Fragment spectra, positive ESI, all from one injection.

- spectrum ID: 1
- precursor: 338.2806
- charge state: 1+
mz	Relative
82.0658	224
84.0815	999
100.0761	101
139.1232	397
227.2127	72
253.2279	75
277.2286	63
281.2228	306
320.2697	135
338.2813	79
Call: Assigned ions: 281.2228 C16H29N2O2+, 139.1232 C8H15N2+, 84.0815 C5H10N+, 82.0658 C5H8N+. Likely formula C19H35N3O2 ([M+H]+, ion C19H36N3O2+). RT = 3.9 min

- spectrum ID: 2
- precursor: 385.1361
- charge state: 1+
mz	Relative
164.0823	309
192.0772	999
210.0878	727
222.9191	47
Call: Main product ions: 210.0878 C9H12N3O3+, 192.0772 C9H10N3O2+. Likely formula C15H20N4O8 ([M+H]+, ion C15H21N4O8+). RT = 4.2 min

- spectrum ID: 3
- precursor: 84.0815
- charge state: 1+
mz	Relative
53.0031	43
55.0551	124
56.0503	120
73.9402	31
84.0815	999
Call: Precursor loses C2H4 to 56.0503. Peaks explained: 56.0503 C3H6N+, 55.0551 C4H7+. Best ion formula, uncertain: C5H10N+. RT = 4.4 min.
Candidates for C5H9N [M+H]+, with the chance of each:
2-methyl-1-azabicyclo[1.1.1]pentane, CC1C2CN1C2: 0.11
1,2,3,6-Tetrahydropyridine, C1=CCNCC1: 0.07
2-Methylbutyronitrile, CCC(C)C#N: 0.05
none of these: 0.77

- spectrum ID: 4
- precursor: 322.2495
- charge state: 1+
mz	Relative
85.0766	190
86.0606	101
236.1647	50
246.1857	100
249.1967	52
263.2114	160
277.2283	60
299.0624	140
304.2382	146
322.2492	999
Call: Precursor loses CH3NO to 277.2283. Low-mass fragments fit 86.0606 C4H8NO+, 85.0766 C4H9N2+. RT = 4.5 min

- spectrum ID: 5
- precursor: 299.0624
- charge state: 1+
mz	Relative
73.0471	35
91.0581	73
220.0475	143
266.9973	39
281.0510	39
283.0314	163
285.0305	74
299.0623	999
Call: Reads as metal adduct ion. RT = 4.5 min

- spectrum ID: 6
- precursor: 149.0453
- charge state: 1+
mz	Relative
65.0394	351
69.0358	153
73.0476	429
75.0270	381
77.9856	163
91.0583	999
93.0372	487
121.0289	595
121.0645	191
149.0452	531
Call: No confident match or formula. RT = 4.6 min

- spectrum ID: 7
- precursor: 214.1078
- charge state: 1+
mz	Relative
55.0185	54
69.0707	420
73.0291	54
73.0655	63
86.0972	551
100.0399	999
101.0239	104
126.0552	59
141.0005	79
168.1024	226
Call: Precursor loses CH2O2 to 168.1024. Fragments: 168.1024 C9H14NO2+, 101.0239 C4H5O3+, 100.0399 C4H6NO2+, 86.0972 C5H12N+, 73.0655 C4H9O+, 69.0707 C5H9+. [M+H-H2O]+ of C10H17NO5; probably 2-(3-carboxypropanoylamino)-3-methylpentanoic acid, CCC(C)C(NC(=O)CCC(=O)O)C(=O)O or a near isomer. RT = 4.6 min.
Candidates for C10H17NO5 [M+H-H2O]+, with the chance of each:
2-(3-carboxypropanoylamino)-3-methylpentanoic acid, CCC(C)C(NC(=O)CCC(=O)O)C(=O)O: 0.86
N-succinyl-leucine, CC(C)CC(NC(=O)CCC(=O)O)C(=O)O: 0.06
none of these: 0.08

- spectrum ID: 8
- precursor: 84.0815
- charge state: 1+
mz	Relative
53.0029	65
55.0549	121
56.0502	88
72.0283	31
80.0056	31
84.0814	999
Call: Precursor loses C2H4 to 56.0502. Fragments: 56.0502 C3H6N+, 55.0549 C4H7+. Best ion formula, uncertain: C5H10N+. RT = 4.8 min.
Candidates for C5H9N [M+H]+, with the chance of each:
2-methyl-1-azabicyclo[1.1.1]pentane, CC1C2CN1C2: 0.11
1,2,3,6-Tetrahydropyridine, C1=CCNCC1: 0.07
2-Methylbutyronitrile, CCC(C)C#N: 0.05
none of these: 0.77

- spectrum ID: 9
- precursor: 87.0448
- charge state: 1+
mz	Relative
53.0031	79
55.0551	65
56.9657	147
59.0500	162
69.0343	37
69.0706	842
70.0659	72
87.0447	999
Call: Precursor loses CO to 59.0500. RT = 5.1 min

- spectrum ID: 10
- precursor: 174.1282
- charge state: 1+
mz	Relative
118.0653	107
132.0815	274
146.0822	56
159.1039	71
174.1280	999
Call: Precursor loses C3H6 to 132.0815, C4H8 to 118.0653. Peaks explained: 132.0815 C9H10N+, 118.0653 C8H8N+. [M+H]+ of C12H15N; a weak lead is 2,2,4-Trimethyl-1,2-dihydroquinoline, CC1=CC(C)(C)Nc2ccccc21 or something close to it. RT = 5.2 min.
Candidates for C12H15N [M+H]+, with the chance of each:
2,2,4-Trimethyl-1,2-dihydroquinoline, CC1=CC(C)(C)Nc2ccccc21: 0.33
none of these: 0.67

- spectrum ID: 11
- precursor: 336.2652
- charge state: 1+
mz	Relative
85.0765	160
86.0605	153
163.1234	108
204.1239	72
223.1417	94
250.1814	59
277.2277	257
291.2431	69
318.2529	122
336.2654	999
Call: Assigned ions: 86.0605 C4H8NO+, 85.0765 C4H9N2+. Best ion formula, uncertain: C19H34N3O2+. RT = 5.3 min

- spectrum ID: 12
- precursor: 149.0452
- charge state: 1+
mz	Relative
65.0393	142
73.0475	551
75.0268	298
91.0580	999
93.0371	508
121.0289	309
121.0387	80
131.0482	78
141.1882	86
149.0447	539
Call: No annotation. RT = 5.4 min

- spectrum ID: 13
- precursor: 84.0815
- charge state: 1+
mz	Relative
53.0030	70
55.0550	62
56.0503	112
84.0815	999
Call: Precursor loses C2H4 to 56.0503. Main product ions: 56.0503 C3H6N+, 55.0550 C4H7+. Best ion formula, uncertain: C5H10N+. RT = 5.5 min.
Candidates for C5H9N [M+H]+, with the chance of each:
2-methyl-1-azabicyclo[1.1.1]pentane, CC1C2CN1C2: 0.11
1,2,3,6-Tetrahydropyridine, C1=CCNCC1: 0.07
2-Methylbutyronitrile, CCC(C)C#N: 0.05
none of these: 0.77

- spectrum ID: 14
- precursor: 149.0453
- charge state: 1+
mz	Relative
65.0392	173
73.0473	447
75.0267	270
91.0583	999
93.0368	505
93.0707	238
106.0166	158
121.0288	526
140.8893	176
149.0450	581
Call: Not annotated. RT = 6.0 min

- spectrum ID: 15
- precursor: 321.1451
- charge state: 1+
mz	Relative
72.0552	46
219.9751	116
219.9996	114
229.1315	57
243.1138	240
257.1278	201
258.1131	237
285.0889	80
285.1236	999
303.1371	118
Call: Precursor loses 2 H2O to 285.1236. Fragment formulas: 258.1131 C15H16NO3+, 243.1138 C14H15N2O2+. Likely formula C16H20N2O5 ([M+H]+, ion C16H21N2O5+). RT = 6.0 min

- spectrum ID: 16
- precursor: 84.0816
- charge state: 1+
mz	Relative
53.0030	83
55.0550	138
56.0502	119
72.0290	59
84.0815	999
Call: Precursor loses C2H4 to 56.0502. Fragments: 56.0502 C3H6N+, 55.0550 C4H7+. Best ion formula, uncertain: C5H10N+. RT = 6.9 min.
Candidates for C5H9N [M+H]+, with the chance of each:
2-methyl-1-azabicyclo[1.1.1]pentane, CC1C2CN1C2: 0.11
1,2,3,6-Tetrahydropyridine, C1=CCNCC1: 0.07
2-Methylbutyronitrile, CCC(C)C#N: 0.05
none of these: 0.77

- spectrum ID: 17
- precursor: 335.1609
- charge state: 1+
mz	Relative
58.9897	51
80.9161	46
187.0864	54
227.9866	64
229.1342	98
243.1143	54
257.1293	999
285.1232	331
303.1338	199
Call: Likely formula C17H22N2O5 ([M+H]+, ion C17H23N2O5+). This scan alone may not settle the call. RT = 6.9 min

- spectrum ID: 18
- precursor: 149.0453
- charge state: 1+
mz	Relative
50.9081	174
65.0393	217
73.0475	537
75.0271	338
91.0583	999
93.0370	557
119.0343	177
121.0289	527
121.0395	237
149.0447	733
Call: Precursor loses CH2O to 119.0343. Low-mass fragments fit 119.0343 C4H7O4+. RT = 7.0 min

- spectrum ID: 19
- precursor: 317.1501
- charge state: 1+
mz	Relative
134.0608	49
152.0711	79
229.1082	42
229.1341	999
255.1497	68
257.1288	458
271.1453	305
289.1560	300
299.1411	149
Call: Precursor loses H2O to 299.1411, CO to 289.1560, CH2O2 to 271.1453, C2H4O2 to 257.1288. Fragments: 299.1411 C17H19N2O3+, 289.1560 C16H21N2O3+, 271.1453 C16H19N2O2+, 257.1288 C15H17N2O2+, 229.1341 C14H17N2O+, 152.0711 C8H10NO2+. Likely formula C17H20N2O4 ([M+H]+, ion C17H21N2O4+). RT = 7.2 min.
Candidates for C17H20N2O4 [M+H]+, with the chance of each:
CCC1=C(C)C(=O)NC1=Cc1[nH]c(C=O)c(CCC(=O)O)c1C (in silico): 0.11
CCC1=C(C)C(=Cc2[nH]c(C=O)c(CCC(=O)O)c2C)NC1=O (in silico): 0.05
none of these: 0.84

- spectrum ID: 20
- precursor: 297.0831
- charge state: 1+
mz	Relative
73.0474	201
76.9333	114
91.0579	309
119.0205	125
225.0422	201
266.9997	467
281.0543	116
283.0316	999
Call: Likely iron adduct ion: FeC10H25O4S+. RT = 7.3 min

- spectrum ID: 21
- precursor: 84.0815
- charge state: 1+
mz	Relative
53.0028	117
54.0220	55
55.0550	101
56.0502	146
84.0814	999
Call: Precursor loses C2H4 to 56.0502. Assigned ions: 56.0502 C3H6N+, 55.0550 C4H7+. Best ion formula, uncertain: C5H10N+. RT = 8.1 min.
Candidates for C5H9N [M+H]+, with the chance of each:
2-methyl-1-azabicyclo[1.1.1]pentane, CC1C2CN1C2: 0.11
1,2,3,6-Tetrahydropyridine, C1=CCNCC1: 0.07
2-Methylbutyronitrile, CCC(C)C#N: 0.05
none of these: 0.77

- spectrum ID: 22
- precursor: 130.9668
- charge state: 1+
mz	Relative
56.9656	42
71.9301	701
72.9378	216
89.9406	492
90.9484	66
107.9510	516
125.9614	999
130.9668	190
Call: Reads as inorganic or metal-containing ion. RT = 8.3 min

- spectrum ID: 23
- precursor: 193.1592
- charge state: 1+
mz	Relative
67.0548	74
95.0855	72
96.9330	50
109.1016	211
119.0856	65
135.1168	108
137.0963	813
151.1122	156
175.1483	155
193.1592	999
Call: Precursor loses H2O to 175.1483, C3H6 to 151.1122, C4H8 to 137.0963. Fragments: 137.0963 C9H13O+, 109.1016 C8H13+. Likely formula C13H20O ([M+H]+, ion C13H21O+). RT = 8.4 min.
Candidates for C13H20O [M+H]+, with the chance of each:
Ionone, CC(=O)C=CC1C(C)=CCCC1(C)C: 0.42
3,5,5-trimethyl-6-(2-methylprop-1-enyl)cyclohex-3-en-1-one, CC(C)=CC1C(=O)CC(C)=CC1(C)C: 0.04
none of these: 0.54

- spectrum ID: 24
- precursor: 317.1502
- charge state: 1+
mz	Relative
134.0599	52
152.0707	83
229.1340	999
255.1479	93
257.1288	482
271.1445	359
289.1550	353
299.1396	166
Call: Precursor loses H2O to 299.1396, CO to 289.1550, CH2O2 to 271.1445, C2H4O2 to 257.1288. Peaks explained: 299.1396 C17H19N2O3+, 271.1445 C16H19N2O2+, 257.1288 C15H17N2O2+, 229.1340 C14H17N2O+, 152.0707 C8H10NO2+, 134.0599 C8H8NO+. Likely formula C17H20N2O4 ([M+H]+, ion C17H21N2O4+). RT = 8.4 min.
Candidates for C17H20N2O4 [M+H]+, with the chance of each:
CCC1=C(C)C(=O)NC1=Cc1[nH]c(C=O)c(CCC(=O)O)c1C (in silico): 0.11
CCC1=C(C)C(=Cc2[nH]c(C=O)c(CCC(=O)O)c2C)NC1=O (in silico): 0.05
none of these: 0.84

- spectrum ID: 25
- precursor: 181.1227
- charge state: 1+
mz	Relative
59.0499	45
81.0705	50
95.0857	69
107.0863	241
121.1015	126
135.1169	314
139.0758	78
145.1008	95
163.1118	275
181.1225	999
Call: Precursor loses H2O to 163.1118, 2 H2O to 145.1008, CH2O2 to 135.1169, C2H4O2 to 121.1015. Main product ions: 163.1118 C11H15O+, 139.0758 C8H11O2+, 135.1169 C10H15+, 121.1015 C9H13+, 107.0863 C8H11+, 95.0857 C7H11+. [M+H]+ of C11H16O2, probably Dihydroactinidiolide, CC1(C)CCCC2(C)OC(=O)C=C12. RT = 9.0 min.
Candidates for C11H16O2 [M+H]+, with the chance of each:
Dihydroactinidiolide, CC1(C)CCCC2(C)OC(=O)C=C12: 0.82
none of these: 0.18

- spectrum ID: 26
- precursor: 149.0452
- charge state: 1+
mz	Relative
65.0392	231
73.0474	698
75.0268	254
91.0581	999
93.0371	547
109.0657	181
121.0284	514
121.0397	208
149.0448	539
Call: No annotation. RT = 9.7 min

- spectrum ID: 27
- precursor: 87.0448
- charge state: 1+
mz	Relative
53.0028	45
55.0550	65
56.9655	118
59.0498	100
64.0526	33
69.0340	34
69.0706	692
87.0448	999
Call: Precursor loses CO to 59.0498. Low-mass fragments fit 59.0498 C3H7O+. RT = 10.6 min

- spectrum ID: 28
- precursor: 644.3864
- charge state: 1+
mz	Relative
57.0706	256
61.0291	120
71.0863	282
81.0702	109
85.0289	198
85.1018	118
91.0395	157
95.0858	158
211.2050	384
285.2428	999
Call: Fragment formulas: 95.0858 C7H11+, 85.0289 C4H5O2+, 71.0863 C5H11+, 57.0706 C4H9+. Composition C29H58NO14+; not identified further. RT = 10.7 min

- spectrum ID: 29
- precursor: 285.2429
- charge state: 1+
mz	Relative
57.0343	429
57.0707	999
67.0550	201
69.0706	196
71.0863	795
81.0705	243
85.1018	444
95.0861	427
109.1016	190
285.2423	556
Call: Assigned ions: 95.0861 C7H11+, 85.1018 C6H13+, 81.0705 C6H9+, 71.0863 C5H11+, 57.0707 C4H9+, 57.0343 C3H5O+. Likely formula C17H34O4 ([M+H-H2O]+, ion C17H33O3+). RT = 11.2 min

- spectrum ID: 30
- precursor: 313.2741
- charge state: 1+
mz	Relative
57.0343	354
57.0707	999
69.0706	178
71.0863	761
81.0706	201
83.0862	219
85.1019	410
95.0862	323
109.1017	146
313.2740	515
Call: Fragment formulas: 85.1019 C6H13+, 71.0863 C5H11+, 57.0707 C4H9+, 57.0343 C3H5O+. Probably MG 16:0, C19H38O4, as [M+H-H2O]+. RT = 11.2 min

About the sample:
Organism: Synechococcus elongatus
MS platform: Q Exactive HF
Extract: 80% methanol
Treatment: CutA protein flow injection
Genotype: cutA knockout
Title: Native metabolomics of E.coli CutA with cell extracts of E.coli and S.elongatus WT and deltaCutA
